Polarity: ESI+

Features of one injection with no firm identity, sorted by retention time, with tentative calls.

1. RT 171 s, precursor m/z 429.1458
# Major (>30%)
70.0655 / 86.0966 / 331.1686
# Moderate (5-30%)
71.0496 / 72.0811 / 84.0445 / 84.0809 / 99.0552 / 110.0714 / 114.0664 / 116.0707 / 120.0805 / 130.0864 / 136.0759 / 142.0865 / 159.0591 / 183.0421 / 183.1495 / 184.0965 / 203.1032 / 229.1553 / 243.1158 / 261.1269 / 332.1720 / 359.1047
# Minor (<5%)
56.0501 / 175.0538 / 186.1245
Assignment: Best ion formula, uncertain: C15H30N2O8PS+.
Peak assignments: m/z 359.1047 C11H24N2O7PS+ (loss of C4H6O); m/z 331.1686 C15H27N2O4S+ (loss of H3PO4); m/z 261.1269 C11H21N2O3S+; m/z 229.1553 C11H21N2O3+; m/z 203.1032 C8H15N2O4+; m/z 184.0965 C9H14NO3+; m/z 183.1495 C10H19N2O+; m/z 183.0421 C5H12O5P+; m/z 159.0591 C6H11N2OS+; m/z 142.0865 C7H12NO2+; m/z 136.0759 C8H10NO+; m/z 130.0864 C6H12NO2+; m/z 120.0805 C8H10N+; m/z 116.0707 C5H10NO2+; m/z 99.0552 C4H7N2O+; m/z 86.0966 C5H12N+; m/z 84.0809 C5H10N+; m/z 84.0445 C4H6NO+; m/z 72.0811 C4H10N+; m/z 71.0496 C4H7O+; m/z 70.0655 C4H8N+
Possible structures for C15H29N2O8PS [M+H]+ (probability): butanoyl-4'-phosphopantetheine, CCCC(=O)SCCNC(=O)CCNC(=O)C(O)C(C)(C)COP(=O)(O)O (23%); other (77%)

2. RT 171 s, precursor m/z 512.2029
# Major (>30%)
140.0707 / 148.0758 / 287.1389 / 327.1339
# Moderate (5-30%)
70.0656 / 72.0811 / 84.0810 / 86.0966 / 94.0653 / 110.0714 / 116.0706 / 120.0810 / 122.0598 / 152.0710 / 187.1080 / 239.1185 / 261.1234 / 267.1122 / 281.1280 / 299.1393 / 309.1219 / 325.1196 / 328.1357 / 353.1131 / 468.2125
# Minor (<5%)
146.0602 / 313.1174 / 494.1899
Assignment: Best ion formula, uncertain: C26H30N3O8+.
Peak assignments: m/z 468.2125 C25H30N3O6+ (loss of CO2); m/z 353.1131 C19H17N2O5+; m/z 327.1339 C18H19N2O4+; m/z 325.1196 C18H17N2O4+; m/z 313.1174 C17H17N2O4+; m/z 309.1219 C15H19NO6+•; m/z 299.1393 C17H19N2O3+; m/z 287.1389 C16H19N2O3+; m/z 281.1280 C17H17N2O2+; m/z 267.1122 C16H15N2O2+; m/z 261.1234 C14H17N2O3+; m/z 239.1185 C15H15N2O+; m/z 187.1080 C8H15N2O3+; m/z 152.0710 C8H10NO2+; m/z 148.0758 C9H10NO+; m/z 146.0602 C9H8NO+; m/z 140.0707 C7H10NO2+; m/z 122.0598 C7H8NO+; m/z 120.0810 C8H10N+; m/z 116.0706 C5H10NO2+; m/z 110.0714 C5H8N3+; m/z 94.0653 C6H8N+; m/z 86.0966 C5H12N+; m/z 84.0810 C5H10N+; m/z 72.0811 C4H10N+; m/z 70.0656 C4H8N+

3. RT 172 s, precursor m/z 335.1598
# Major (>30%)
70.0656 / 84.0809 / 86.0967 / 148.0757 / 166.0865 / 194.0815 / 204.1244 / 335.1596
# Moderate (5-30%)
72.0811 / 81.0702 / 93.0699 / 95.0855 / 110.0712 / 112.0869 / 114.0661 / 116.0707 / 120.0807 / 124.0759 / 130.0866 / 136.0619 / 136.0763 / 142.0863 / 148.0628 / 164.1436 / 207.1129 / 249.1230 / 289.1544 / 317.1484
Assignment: Best ion formula, uncertain: C17H23N2O5+.
Peak assignments: m/z 335.1596 C17H23N2O5+ (precursor); m/z 289.1544 C16H21N2O3+ (loss of CH2O2); m/z 249.1230 C13H17N2O3+ (loss of C4H6O2); m/z 207.1129 C11H15N2O2+; m/z 194.0815 C10H12NO3+; m/z 166.0865 C9H12NO2+; m/z 164.1436 C11H18N+; m/z 148.0757 C9H10NO+; m/z 142.0863 C7H12NO2+; m/z 136.0763 C8H10NO+; m/z 130.0866 C6H12NO2+; m/z 124.0759 C7H10NO+; m/z 120.0807 C8H10N+; m/z 116.0707 C5H10NO2+; m/z 95.0855 C7H11+; m/z 93.0699 C7H9+; m/z 86.0967 C5H12N+; m/z 84.0809 C5H10N+; m/z 81.0702 C6H9+; m/z 72.0811 C4H10N+; m/z 70.0656 C4H8N+

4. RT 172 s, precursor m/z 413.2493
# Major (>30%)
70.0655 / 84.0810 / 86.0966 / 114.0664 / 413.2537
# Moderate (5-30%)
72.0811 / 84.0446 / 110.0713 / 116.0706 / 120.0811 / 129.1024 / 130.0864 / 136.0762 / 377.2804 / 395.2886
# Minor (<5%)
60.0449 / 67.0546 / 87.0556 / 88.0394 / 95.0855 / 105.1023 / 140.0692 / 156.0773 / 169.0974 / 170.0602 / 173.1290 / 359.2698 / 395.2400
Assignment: Fragments with one fitting formula: 173.1290 C8H17N2O2+, 169.0974 C8H13N2O2+, 136.0762 C8H10NO+, 130.0864 C6H12NO2+, 129.1024 C6H13N2O+, 120.0811 C8H10N+, 116.0706 C5H10NO2+, 114.0664 C4H8N3O+, 110.0713 C5H8N3+, 105.1023 C4H13N2O+, 95.0855 C7H11+, 88.0394 C3H6NO2+, 87.0556 C3H7N2O+, 86.0966 C5H12N+, 84.0810 C5H10N+, 84.0446 C4H6NO+, 72.0811 C4H10N+, 70.0655 C4H8N+, 67.0546 C5H7+, 60.0449 C2H6NO+. Possible markers: 136.0762 (tyrosine immonium), 110.0713 (histidine immonium), 86.0966 (leucine or isoleucine immonium). No confident formula. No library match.

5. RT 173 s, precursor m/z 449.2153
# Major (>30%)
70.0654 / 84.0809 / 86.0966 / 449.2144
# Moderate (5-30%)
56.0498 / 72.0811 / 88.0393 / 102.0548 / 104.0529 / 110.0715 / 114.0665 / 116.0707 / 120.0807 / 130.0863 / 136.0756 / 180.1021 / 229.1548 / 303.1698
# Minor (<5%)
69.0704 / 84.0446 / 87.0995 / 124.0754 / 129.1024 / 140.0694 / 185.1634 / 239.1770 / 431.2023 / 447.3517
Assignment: Fragments with one fitting formula: 130.0863 C6H12NO2+, 129.1024 C6H13N2O+, 120.0807 C8H10N+, 116.0707 C5H10NO2+, 110.0715 C5H8N3+, 102.0548 C4H8NO2+, 88.0393 C3H6NO2+, 86.0966 C5H12N+, 84.0809 C5H10N+, 84.0446 C4H6NO+, 72.0811 C4H10N+, 70.0654 C4H8N+, 69.0704 C5H9+, 56.0498 C3H6N+. Possible markers: 120.0807 (phenylalanine immonium), 110.0715 (histidine immonium), 86.0966 (leucine or isoleucine immonium). No confident formula. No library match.

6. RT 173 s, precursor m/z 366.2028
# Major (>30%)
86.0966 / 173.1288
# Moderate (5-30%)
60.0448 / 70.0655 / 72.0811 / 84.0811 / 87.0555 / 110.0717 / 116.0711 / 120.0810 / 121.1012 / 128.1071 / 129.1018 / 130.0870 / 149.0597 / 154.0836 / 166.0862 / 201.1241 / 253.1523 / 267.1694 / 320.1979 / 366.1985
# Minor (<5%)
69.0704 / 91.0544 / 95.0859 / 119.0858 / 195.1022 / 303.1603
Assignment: [M+H]+ of C18H27N3O5; a weak lead is Ser-Leu-Phe, CC(C)CC(NC(=O)C(N)CO)C(=O)NC(Cc1ccccc1)C(=O)O or something close to it. Class: Polypeptides.
Peak assignments: m/z 366.1985 C18H28N3O5+ (precursor); m/z 320.1979 C17H26N3O3+ (loss of CH2O2); m/z 267.1694 C14H23N2O3+ (loss of C4H5NO2); m/z 201.1241 C9H17N2O3+; m/z 173.1288 C8H17N2O2+; m/z 166.0862 C9H12NO2+; m/z 149.0597 C9H9O2+; m/z 130.0870 C6H12NO2+; m/z 129.1018 C6H13N2O+; m/z 128.1071 C7H14NO+; m/z 121.1012 C9H13+; m/z 120.0810 C8H10N+; m/z 116.0711 C5H10NO2+; m/z 110.0717 C5H8N3+; m/z 87.0555 C3H7N2O+; m/z 86.0966 C5H12N+; m/z 84.0811 C5H10N+; m/z 72.0811 C4H10N+; m/z 70.0655 C4H8N+; m/z 60.0448 C2H6NO+
Possible structures for C18H27N3O5 [M+H]+ (probability): Ser-Leu-Phe, CC(C)CC(NC(=O)C(N)CO)C(=O)NC(Cc1ccccc1)C(=O)O (25%); Ser-Ile-Phe, CCC(C)C(NC(=O)C(N)CO)C(=O)NC(Cc1ccccc1)C(=O)O (7%); other (68%)

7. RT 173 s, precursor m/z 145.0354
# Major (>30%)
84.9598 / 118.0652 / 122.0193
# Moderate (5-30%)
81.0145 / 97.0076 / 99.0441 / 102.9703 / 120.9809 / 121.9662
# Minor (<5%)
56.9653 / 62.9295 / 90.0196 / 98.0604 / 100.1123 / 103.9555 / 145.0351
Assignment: Fragments with one fitting formula: 99.0441 C5H7O2+. No confident formula. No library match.

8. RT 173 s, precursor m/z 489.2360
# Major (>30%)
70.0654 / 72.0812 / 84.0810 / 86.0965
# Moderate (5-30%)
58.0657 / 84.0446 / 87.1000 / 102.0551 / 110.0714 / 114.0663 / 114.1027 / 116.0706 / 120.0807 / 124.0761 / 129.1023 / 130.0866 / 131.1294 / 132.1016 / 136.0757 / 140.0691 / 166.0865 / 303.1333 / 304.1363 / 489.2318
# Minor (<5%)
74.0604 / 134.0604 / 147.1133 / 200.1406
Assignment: Likely formula C24H32N4O7 ([M+H]+, ion C24H33N4O7+). A better scan would help confirm this.
Peak assignments: m/z 489.2318 C24H33N4O7+ (precursor); m/z 303.1333 C16H19N2O4+; m/z 166.0865 C9H12NO2+; m/z 147.1133 C6H15N2O2+; m/z 136.0757 C8H10NO+; m/z 134.0604 C8H8NO+; m/z 132.1016 C6H14NO2+; m/z 131.1294 C5H15N4+; m/z 130.0866 C6H12NO2+; m/z 129.1023 C6H13N2O+; m/z 124.0761 C7H10NO+; m/z 120.0807 C8H10N+; m/z 116.0706 C5H10NO2+; m/z 114.1027 C5H12N3+; m/z 114.0663 C4H8N3O+; m/z 110.0714 C5H8N3+; m/z 102.0551 C4H8NO2+; m/z 86.0965 C5H12N+; m/z 84.0810 C5H10N+; m/z 84.0446 C4H6NO+; m/z 74.0604 C3H8NO+; m/z 72.0812 C4H10N+; m/z 70.0654 C4H8N+; m/z 58.0657 C3H8N+

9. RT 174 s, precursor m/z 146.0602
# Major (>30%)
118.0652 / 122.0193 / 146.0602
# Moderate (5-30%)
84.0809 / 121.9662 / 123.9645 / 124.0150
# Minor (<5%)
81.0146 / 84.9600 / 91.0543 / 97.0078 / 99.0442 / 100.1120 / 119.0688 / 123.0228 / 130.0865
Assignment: Composition C9H8NO+; not identified further. A better scan would help confirm this.
Peak assignments: m/z 146.0602 C9H8NO+ (precursor); m/z 118.0652 C8H8N+ (loss of CO); m/z 91.0543 C7H7+ (loss of C2HNO)

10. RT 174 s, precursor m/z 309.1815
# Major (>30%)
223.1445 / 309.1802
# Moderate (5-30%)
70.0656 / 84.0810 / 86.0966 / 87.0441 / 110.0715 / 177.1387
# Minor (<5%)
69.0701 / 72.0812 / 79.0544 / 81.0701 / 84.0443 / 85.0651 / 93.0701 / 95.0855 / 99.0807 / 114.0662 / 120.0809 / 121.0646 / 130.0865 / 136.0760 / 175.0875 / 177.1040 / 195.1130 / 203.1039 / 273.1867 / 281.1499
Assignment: Best ion formula, uncertain: C16H25N2O4+.
Peak assignments: m/z 309.1802 C16H25N2O4+ (precursor); m/z 281.1499 C14H21N2O4+ (loss of C2H4); m/z 223.1445 C12H19N2O2+ (loss of C4H6O2); m/z 195.1130 C10H15N2O2+; m/z 177.1387 C11H17N2+; m/z 175.0875 C10H11N2O+; m/z 136.0760 C8H10NO+; m/z 130.0865 C6H12NO2+; m/z 121.0646 C8H9O+; m/z 120.0809 C8H10N+; m/z 99.0807 C6H11O+; m/z 95.0855 C7H11+; m/z 93.0701 C7H9+; m/z 87.0441 C4H7O2+; m/z 86.0966 C5H12N+; m/z 85.0651 C5H9O+; m/z 84.0810 C5H10N+; m/z 84.0443 C4H6NO+; m/z 81.0701 C6H9+; m/z 79.0544 C6H7+; m/z 72.0812 C4H10N+; m/z 70.0656 C4H8N+; m/z 69.0701 C5H9+

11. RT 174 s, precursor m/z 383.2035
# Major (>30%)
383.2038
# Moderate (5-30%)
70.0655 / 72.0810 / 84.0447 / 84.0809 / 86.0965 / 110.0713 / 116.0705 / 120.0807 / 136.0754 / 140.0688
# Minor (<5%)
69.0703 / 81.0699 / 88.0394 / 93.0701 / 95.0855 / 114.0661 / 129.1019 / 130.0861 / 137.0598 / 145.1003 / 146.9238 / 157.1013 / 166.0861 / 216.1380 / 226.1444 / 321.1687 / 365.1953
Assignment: Fragments with one fitting formula: 157.1013 C12H13+, 120.0807 C8H10N+, 116.0705 C5H10NO2+, 114.0661 C4H8N3O+, 110.0713 C5H8N3+, 95.0855 C7H11+, 93.0701 C7H9+, 88.0394 C3H6NO2+, 86.0965 C5H12N+, 84.0809 C5H10N+, 84.0447 C4H6NO+, 81.0699 C6H9+, 72.0810 C4H10N+, 70.0655 C4H8N+, 69.0703 C5H9+. Possible markers: 120.0807 (phenylalanine immonium), 110.0713 (histidine immonium), 86.0965 (leucine or isoleucine immonium). Ranked ion formulas (unconfirmed): C16H27N6O5+ (93% of fragment height). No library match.

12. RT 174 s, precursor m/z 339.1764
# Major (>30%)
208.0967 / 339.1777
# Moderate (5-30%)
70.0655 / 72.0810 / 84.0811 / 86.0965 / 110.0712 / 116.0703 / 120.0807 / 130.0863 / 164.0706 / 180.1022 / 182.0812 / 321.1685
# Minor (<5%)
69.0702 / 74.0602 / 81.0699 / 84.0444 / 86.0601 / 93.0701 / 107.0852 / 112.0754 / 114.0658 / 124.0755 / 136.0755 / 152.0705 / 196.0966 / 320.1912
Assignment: Ranked ion formulas (unconfirmed): C13H27N2O8+ (87% of fragment height). Top candidate: [M+H]+ of C13H26N2O8. If C13H27N2O8+: fragments: 208.0967 C11H14NO3+, 196.0966 C10H14NO3+, 182.0812 C9H12NO3+, 180.1022 C10H14NO2+, 164.0706 C9H10NO2+, 152.0705 C8H10NO2+, 136.0755 C8H10NO+, 130.0863 C6H12NO2+, 124.0755 C7H10NO+, 120.0807 C8H10N+, 116.0703 C5H10NO2+, 112.0754 C6H10NO+, 107.0852 C8H11+, 93.0701 C7H9+, 86.0965 C5H12N+, 86.0601 C4H8NO+, 84.0811 C5H10N+, 84.0444 C4H6NO+, 81.0699 C6H9+, 74.0602 C3H8NO+, 72.0810 C4H10N+, 70.0655 C4H8N+, 69.0702 C5H9+. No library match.

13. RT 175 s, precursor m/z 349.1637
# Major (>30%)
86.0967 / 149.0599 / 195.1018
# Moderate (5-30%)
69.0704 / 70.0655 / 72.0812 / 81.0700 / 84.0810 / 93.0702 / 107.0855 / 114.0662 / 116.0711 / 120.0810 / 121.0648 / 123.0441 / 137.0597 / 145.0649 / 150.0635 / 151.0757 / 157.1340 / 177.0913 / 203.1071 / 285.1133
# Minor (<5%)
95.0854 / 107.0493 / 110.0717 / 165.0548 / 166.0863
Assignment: Fragments with one fitting formula: 157.1340 C8H17N2O+, 123.0441 C7H7O2+, 121.0648 C8H9O+, 120.0810 C8H10N+, 116.0711 C5H10NO2+, 114.0662 C4H8N3O+, 107.0855 C8H11+, 93.0702 C7H9+, 86.0967 C5H12N+, 84.0810 C5H10N+, 81.0700 C6H9+, 72.0812 C4H10N+, 70.0655 C4H8N+, 69.0704 C5H9+. Possible markers: 120.0810 (phenylalanine immonium), 86.0967 (leucine or isoleucine immonium), 84.0810 (lysine or pipecolate immonium). No confident formula. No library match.

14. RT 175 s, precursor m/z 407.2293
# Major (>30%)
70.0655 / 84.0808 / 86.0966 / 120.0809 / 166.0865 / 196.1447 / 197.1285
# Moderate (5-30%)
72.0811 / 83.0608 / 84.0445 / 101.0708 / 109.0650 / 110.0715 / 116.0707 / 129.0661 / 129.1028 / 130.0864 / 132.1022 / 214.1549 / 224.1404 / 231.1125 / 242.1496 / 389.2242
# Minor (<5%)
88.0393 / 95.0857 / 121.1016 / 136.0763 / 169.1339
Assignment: [M+H]+ of C20H30N4O5; a weak lead is Gln-Ile-Phe, CCC(C)C(NC(=O)C(N)CCC(N)=O)C(=O)NC(Cc1ccccc1)C(=O)O or something close to it. Class: Polypeptides.
Peak assignments: m/z 242.1496 C11H20N3O3+; m/z 231.1125 C13H15N2O2+; m/z 224.1404 C11H18N3O2+; m/z 214.1549 C10H20N3O2+; m/z 197.1285 C10H17N2O2+; m/z 196.1447 C10H18N3O+; m/z 169.1339 C9H17N2O+; m/z 166.0865 C9H12NO2+; m/z 136.0763 C8H10NO+; m/z 132.1022 C6H14NO2+; m/z 130.0864 C6H12NO2+; m/z 129.1028 C6H13N2O+; m/z 129.0661 C5H9N2O2+; m/z 120.0809 C8H10N+; m/z 116.0707 C5H10NO2+; m/z 110.0715 C5H8N3+; m/z 109.0650 C7H9O+; m/z 101.0708 C4H9N2O+; m/z 86.0966 C5H12N+; m/z 84.0808 C5H10N+; m/z 84.0445 C4H6NO+; m/z 83.0608 C4H7N2+; m/z 72.0811 C4H10N+; m/z 70.0655 C4H8N+
Possible structures for C20H30N4O5 [M+H]+ (probability): Gln-Ile-Phe, CCC(C)C(NC(=O)C(N)CCC(N)=O)C(=O)NC(Cc1ccccc1)C(=O)O (26%); Gln-Leu-Phe, CC(C)CC(NC(=O)C(N)CCC(N)=O)C(=O)NC(Cc1ccccc1)C(=O)O (8%); other (66%)

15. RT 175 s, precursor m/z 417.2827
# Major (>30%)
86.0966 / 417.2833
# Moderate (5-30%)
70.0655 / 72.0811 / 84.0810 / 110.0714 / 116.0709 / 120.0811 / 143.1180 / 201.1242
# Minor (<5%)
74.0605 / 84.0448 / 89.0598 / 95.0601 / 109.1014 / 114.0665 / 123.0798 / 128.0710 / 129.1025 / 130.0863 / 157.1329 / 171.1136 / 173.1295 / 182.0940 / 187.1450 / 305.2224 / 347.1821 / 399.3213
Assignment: Fragments with one fitting formula: 143.1180 C7H15N2O+, 130.0863 C6H12NO2+, 129.1025 C6H13N2O+, 128.0710 C6H10NO2+, 120.0811 C8H10N+, 116.0709 C5H10NO2+, 114.0665 C4H8N3O+, 110.0714 C5H8N3+, 109.1014 C8H13+, 95.0601 C5H7N2+, 89.0598 C4H9O2+, 86.0966 C5H12N+, 84.0810 C5H10N+, 84.0448 C4H6NO+, 74.0605 C3H8NO+, 72.0811 C4H10N+, 70.0655 C4H8N+. Possible markers: 120.0811 (phenylalanine immonium), 110.0714 (histidine immonium), 86.0966 (leucine or isoleucine immonium). No confident formula. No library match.

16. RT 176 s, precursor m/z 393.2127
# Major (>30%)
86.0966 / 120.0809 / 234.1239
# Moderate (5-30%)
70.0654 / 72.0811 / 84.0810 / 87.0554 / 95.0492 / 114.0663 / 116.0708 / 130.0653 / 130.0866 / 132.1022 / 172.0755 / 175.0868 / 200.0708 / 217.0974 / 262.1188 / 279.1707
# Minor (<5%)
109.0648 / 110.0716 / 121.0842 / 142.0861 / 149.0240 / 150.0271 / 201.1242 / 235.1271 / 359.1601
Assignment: [M+H]+ of C19H28N4O5; a weak lead is Asn-Phe-Leu, CC(C)CC(NC(=O)C(Cc1ccccc1)NC(=O)C(N)CC(N)=O)C(=O)O or something close to it. Class: Polypeptides.
Peak assignments: m/z 279.1707 C15H23N2O3+; m/z 262.1188 C13H16N3O3+; m/z 234.1239 C12H16N3O2+; m/z 217.0974 C12H13N2O2+; m/z 201.1242 C9H17N2O3+; m/z 200.0708 C12H10NO2+; m/z 175.0868 C10H11N2O+; m/z 172.0755 C11H10NO+; m/z 149.0240 C8H5O3+; m/z 132.1022 C6H14NO2+; m/z 130.0866 C6H12NO2+; m/z 130.0653 C9H8N+; m/z 120.0809 C8H10N+; m/z 116.0708 C5H10NO2+; m/z 114.0663 C4H8N3O+; m/z 110.0716 C5H8N3+; m/z 109.0648 C7H9O+; m/z 95.0492 C6H7O+; m/z 87.0554 C3H7N2O+; m/z 86.0966 C5H12N+; m/z 84.0810 C5H10N+; m/z 72.0811 C4H10N+; m/z 70.0654 C4H8N+
Possible structures for C19H28N4O5 [M+H]+ (probability): Asn-Phe-Leu, CC(C)CC(NC(=O)C(Cc1ccccc1)NC(=O)C(N)CC(N)=O)C(=O)O (32%); Asn-Phe-Ile, CCC(C)C(NC(=O)C(Cc1ccccc1)NC(=O)C(N)CC(N)=O)C(=O)O (9%); other (59%)

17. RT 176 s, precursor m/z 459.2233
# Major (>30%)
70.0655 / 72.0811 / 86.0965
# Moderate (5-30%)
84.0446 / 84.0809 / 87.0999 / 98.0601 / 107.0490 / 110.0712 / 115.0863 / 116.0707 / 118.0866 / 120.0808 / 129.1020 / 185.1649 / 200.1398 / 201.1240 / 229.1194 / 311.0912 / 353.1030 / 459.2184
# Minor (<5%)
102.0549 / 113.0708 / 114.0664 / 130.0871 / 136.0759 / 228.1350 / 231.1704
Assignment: Best ion formula, uncertain: C23H31N4O6+. This ion alone may not settle the call.
Peak assignments: m/z 311.0912 C18H15O5+; m/z 231.1704 C11H23N2O3+; m/z 229.1194 C10H17N2O4+; m/z 201.1240 C9H17N2O3+; m/z 200.1398 C9H18N3O2+; m/z 185.1649 C10H21N2O+; m/z 136.0759 C8H10NO+; m/z 130.0871 C6H12NO2+; m/z 129.1020 C6H13N2O+; m/z 120.0808 C8H10N+; m/z 118.0866 C5H12NO2+; m/z 116.0707 C5H10NO2+; m/z 115.0863 C5H11N2O+; m/z 114.0664 C4H8N3O+; m/z 113.0708 C5H9N2O+; m/z 110.0712 C5H8N3+; m/z 107.0490 C7H7O+; m/z 102.0549 C4H8NO2+; m/z 98.0601 C5H8NO+; m/z 86.0965 C5H12N+; m/z 84.0809 C5H10N+; m/z 84.0446 C4H6NO+; m/z 72.0811 C4H10N+; m/z 70.0655 C4H8N+

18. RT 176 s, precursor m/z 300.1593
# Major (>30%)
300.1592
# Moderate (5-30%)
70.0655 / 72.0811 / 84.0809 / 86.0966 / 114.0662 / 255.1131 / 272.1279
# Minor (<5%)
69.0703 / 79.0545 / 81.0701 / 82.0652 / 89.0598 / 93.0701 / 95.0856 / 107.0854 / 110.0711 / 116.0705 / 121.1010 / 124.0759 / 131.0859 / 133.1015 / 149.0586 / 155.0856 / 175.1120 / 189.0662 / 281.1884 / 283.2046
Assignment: Best ion formula, uncertain: C18H22NO3+.
Peak assignments: m/z 300.1592 C18H22NO3+ (precursor); m/z 272.1279 C16H18NO3+ (loss of C2H4); m/z 175.1120 C12H15O+; m/z 155.0856 C12H11+; m/z 133.1015 C10H13+; m/z 131.0859 C10H11+; m/z 124.0759 C7H10NO+; m/z 121.1010 C9H13+; m/z 107.0854 C8H11+; m/z 95.0856 C7H11+; m/z 93.0701 C7H9+; m/z 86.0966 C5H12N+; m/z 84.0809 C5H10N+; m/z 82.0652 C5H8N+; m/z 81.0701 C6H9+; m/z 79.0545 C6H7+; m/z 72.0811 C4H10N+; m/z 70.0655 C4H8N+; m/z 69.0703 C5H9+

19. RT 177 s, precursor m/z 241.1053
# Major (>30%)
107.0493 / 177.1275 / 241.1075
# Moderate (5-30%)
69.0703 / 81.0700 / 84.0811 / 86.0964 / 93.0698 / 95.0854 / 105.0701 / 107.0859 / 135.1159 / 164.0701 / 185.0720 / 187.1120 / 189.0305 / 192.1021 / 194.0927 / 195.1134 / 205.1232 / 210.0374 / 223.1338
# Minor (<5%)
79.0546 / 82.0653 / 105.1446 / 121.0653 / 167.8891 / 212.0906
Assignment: Fragments with one fitting formula: 107.0493 C7H7O+, 105.0701 C8H9+, 95.0854 C7H11+, 93.0698 C7H9+, 86.0964 C5H12N+, 84.0811 C5H10N+, 82.0653 C5H8N+, 81.0700 C6H9+, 79.0546 C6H7+, 69.0703 C5H9+. Possible markers: 84.0811 (lysine or pipecolate immonium). No confident formula. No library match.
